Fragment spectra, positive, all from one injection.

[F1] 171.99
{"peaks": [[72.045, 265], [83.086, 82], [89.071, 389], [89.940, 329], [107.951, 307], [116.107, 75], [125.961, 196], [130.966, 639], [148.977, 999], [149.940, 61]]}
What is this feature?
Reads as inorganic or metal-containing ion. Eluted at 4.1 min.

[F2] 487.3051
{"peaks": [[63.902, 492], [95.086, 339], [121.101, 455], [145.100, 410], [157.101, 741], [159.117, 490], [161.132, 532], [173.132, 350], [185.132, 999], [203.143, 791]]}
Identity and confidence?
Fragments with one fitting formula: 173.132 C13H17+, 161.132 C12H17+, 159.117 C12H15+, 157.101 C12H13+, 95.086 C7H11+. Eluted at 4.1 min.

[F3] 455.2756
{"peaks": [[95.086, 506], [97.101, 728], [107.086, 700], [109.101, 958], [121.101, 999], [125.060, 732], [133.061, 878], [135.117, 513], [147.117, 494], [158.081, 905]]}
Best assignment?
Fragments with one fitting formula: 158.081 C7H12NO3+, 125.060 C7H9O2+, 109.101 C8H13+, 107.086 C8H11+, 97.101 C7H13+, 95.086 C7H11+. Eluted at 4.1 min.

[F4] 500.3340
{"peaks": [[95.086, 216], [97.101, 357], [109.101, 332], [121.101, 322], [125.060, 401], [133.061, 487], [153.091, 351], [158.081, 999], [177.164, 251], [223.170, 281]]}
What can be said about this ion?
Fragments with one fitting formula: 158.081 C7H12NO3+, 125.060 C7H9O2+, 109.101 C8H13+, 97.101 C7H13+, 95.086 C7H11+. Eluted at 4.1 min.

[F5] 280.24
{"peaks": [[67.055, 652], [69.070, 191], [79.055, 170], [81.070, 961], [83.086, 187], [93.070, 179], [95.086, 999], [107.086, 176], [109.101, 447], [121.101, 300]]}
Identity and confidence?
Fragments with one fitting formula: 109.101 C8H13+, 107.086 C8H11+, 95.086 C7H11+, 93.070 C7H9+, 83.086 C6H11+, 81.070 C6H9+, 79.055 C6H7+, 69.070 C5H9+, 67.055 C5H7+. Eluted at 4.1 min.

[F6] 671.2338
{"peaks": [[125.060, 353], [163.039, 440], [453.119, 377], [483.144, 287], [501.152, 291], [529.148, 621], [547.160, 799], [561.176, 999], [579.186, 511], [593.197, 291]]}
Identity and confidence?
Fragments with one fitting formula: 125.060 C7H9O2+. Eluted at 4.1 min.

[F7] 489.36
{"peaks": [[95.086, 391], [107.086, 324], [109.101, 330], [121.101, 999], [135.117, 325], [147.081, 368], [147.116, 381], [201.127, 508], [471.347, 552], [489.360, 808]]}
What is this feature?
Fragments with one fitting formula: 109.101 C8H13+, 107.086 C8H11+, 95.086 C7H11+. Eluted at 4.2 min.

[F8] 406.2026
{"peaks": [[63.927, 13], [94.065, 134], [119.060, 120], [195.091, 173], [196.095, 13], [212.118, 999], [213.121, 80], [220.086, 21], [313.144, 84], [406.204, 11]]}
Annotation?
Fragments with one fitting formula: 119.060 C7H7N2+, 94.065 C6H8N+. Eluted at 4.2 min.

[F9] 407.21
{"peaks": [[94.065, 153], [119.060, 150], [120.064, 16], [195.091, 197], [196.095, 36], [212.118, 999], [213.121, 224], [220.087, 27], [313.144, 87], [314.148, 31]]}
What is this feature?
Fragments with one fitting formula: 119.060 C7H7N2+, 94.065 C6H8N+. Eluted at 4.2 min.

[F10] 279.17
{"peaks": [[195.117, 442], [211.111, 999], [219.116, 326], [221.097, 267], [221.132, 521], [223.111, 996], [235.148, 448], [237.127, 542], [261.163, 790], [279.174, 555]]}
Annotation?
No confident match or formula. Eluted at 4.2 min.

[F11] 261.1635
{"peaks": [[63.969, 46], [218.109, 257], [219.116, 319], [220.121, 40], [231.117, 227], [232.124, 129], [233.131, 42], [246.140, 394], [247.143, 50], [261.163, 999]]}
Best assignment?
No annotation. Eluted at 4.2 min.

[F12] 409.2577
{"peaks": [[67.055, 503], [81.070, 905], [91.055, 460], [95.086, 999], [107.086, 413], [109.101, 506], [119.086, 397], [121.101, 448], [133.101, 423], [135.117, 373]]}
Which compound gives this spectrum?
Fragments with one fitting formula: 119.086 C9H11+, 109.101 C8H13+, 107.086 C8H11+, 95.086 C7H11+, 91.055 C7H7+, 81.070 C6H9+, 67.055 C5H7+. Commonly read as 91.055 (benzyl or tropylium), though other structures fit. Eluted at 4.2 min.

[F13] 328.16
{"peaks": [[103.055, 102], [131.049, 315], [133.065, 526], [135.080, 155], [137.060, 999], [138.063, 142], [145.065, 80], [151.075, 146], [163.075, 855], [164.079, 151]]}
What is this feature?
Fragments with one fitting formula: 103.055 C8H7+. Eluted at 4.2 min.

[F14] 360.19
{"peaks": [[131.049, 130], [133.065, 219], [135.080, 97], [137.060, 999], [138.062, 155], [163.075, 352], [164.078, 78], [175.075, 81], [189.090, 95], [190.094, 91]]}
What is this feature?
Best ion formula, uncertain: C21H27O5+. What was isolated is the M+1 isotope of that ion. Eluted at 4.3 min.

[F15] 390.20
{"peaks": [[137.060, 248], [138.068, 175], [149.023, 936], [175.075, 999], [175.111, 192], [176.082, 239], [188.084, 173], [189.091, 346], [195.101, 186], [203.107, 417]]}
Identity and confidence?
No confident match or formula. Eluted at 4.3 min.

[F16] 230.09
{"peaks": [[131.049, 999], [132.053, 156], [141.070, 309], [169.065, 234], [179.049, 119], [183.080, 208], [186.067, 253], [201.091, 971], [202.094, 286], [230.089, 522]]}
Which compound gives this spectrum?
[M+H]+ of C14H12O3, probably Desmethoxyyangonin, COc1cc(C=Cc2ccccc2)oc(=O)c1. What was isolated is the M+1 isotope of that ion. Eluted at 4.3 min.

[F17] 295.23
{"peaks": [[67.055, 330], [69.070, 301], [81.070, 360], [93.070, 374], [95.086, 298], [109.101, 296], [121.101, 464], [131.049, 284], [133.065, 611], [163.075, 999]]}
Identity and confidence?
Fragments with one fitting formula: 95.086 C7H11+, 93.070 C7H9+, 81.070 C6H9+, 69.070 C5H9+, 67.055 C5H7+. Eluted at 4.3 min.

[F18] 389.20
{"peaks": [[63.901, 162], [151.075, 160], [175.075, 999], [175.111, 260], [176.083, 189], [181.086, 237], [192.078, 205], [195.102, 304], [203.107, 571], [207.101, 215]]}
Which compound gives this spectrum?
Unknown. Eluted at 4.3 min.

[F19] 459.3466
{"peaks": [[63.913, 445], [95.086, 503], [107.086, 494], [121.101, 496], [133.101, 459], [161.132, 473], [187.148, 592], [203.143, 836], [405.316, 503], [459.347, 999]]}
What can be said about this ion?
Fragments with one fitting formula: 161.132 C12H17+, 107.086 C8H11+, 95.086 C7H11+. Eluted at 4.3 min.

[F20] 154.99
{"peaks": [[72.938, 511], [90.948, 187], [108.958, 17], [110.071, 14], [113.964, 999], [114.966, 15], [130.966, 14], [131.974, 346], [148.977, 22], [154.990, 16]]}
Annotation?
Reads as inorganic or metal-containing ion. Eluted at 4.3 min.

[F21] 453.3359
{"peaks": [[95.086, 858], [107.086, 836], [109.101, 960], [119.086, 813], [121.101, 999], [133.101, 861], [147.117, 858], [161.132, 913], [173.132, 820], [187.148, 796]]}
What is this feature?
Fragments with one fitting formula: 173.132 C13H17+, 119.086 C9H11+, 109.101 C8H13+, 107.086 C8H11+, 95.086 C7H11+. Eluted at 4.3 min.

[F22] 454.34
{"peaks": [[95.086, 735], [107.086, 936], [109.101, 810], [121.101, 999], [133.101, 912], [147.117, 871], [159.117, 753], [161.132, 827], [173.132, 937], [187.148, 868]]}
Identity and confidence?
The ion is C30H45O3+. What was isolated is the M+1 isotope of that ion. Eluted at 4.3 min.

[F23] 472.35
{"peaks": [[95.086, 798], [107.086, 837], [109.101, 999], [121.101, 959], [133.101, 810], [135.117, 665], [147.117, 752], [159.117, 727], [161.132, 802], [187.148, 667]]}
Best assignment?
Ion C30H47O4+, likely [M+H]+ of C30H46O4; structure open. What was isolated is the M+1 isotope of that ion. Eluted at 4.3 min.

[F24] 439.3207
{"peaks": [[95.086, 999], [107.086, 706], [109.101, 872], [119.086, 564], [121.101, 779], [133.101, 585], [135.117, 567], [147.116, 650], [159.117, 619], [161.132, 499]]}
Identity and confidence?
Fragments with one fitting formula: 161.132 C12H17+, 159.117 C12H15+, 119.086 C9H11+, 109.101 C8H13+, 107.086 C8H11+, 95.086 C7H11+. Eluted at 4.4 min.

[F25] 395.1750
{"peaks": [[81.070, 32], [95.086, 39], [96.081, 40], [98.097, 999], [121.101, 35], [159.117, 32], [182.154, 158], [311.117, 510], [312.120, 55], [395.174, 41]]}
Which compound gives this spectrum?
Fragments with one fitting formula: 98.097 C6H12N+. Eluted at 4.4 min.

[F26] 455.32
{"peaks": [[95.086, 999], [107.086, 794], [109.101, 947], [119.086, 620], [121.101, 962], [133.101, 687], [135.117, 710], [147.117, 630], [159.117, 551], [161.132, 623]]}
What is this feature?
Fragments with one fitting formula: 161.132 C12H17+, 159.117 C12H15+, 119.086 C9H11+, 109.101 C8H13+, 107.086 C8H11+, 95.086 C7H11+. Eluted at 4.4 min.

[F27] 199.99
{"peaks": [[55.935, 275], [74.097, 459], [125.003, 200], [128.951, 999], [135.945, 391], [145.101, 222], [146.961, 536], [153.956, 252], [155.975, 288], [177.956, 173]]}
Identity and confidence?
Likely iron adduct ion: FeC4H13O3Cl+. Eluted at 4.4 min.

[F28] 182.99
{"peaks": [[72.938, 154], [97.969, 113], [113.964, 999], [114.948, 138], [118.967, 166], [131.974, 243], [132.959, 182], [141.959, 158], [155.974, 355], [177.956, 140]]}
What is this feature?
Reads as inorganic or metal-containing ion. Eluted at 4.4 min.

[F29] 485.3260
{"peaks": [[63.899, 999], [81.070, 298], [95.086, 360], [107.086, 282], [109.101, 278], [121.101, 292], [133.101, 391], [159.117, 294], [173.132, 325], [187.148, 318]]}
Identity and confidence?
Fragments with one fitting formula: 173.132 C13H17+, 159.117 C12H15+, 109.101 C8H13+, 107.086 C8H11+, 95.086 C7H11+, 81.070 C6H9+. Eluted at 4.4 min.

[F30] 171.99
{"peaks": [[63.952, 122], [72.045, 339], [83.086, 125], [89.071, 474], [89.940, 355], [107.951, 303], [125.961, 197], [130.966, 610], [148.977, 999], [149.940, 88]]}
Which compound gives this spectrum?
Reads as inorganic or metal-containing ion. Eluted at 4.4 min.

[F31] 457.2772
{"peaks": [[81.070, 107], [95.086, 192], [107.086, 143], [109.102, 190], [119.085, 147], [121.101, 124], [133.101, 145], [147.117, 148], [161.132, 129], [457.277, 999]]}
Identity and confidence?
Fragments with one fitting formula: 161.132 C12H17+, 119.085 C9H11+, 109.102 C8H13+, 107.086 C8H11+, 95.086 C7H11+, 81.070 C6H9+. Eluted at 4.4 min.

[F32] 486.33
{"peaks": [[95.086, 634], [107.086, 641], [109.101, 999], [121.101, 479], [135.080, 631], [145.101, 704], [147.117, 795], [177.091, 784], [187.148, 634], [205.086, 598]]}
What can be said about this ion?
Best ion formula, uncertain: C30H45O5+. What was isolated is the M+1 isotope of that ion. Eluted at 4.5 min.

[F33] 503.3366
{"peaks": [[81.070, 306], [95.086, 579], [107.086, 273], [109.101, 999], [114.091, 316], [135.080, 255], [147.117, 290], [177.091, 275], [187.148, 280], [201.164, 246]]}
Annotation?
Fragments with one fitting formula: 114.091 C6H12NO+, 109.101 C8H13+, 107.086 C8H11+, 95.086 C7H11+, 81.070 C6H9+. Eluted at 4.5 min.

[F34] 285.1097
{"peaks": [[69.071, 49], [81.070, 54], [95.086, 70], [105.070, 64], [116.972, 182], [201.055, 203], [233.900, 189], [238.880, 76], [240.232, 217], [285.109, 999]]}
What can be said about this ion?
Fragments with one fitting formula: 105.070 C8H9+, 95.086 C7H11+, 81.070 C6H9+, 69.071 C5H9+. Eluted at 4.5 min.

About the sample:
Source: Euphorbiaceae
Mass spectrometer: Q-Exactive Plus
Preparation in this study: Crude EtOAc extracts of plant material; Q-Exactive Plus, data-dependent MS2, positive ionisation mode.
Setting: New Caledonia
Material: plant crude extract
Method: Q-Exactive Plus, ddMS2, positive mode
Extract: ethyl acetate
Data set: New Caledonian Euphorbiaceae part1
Accession: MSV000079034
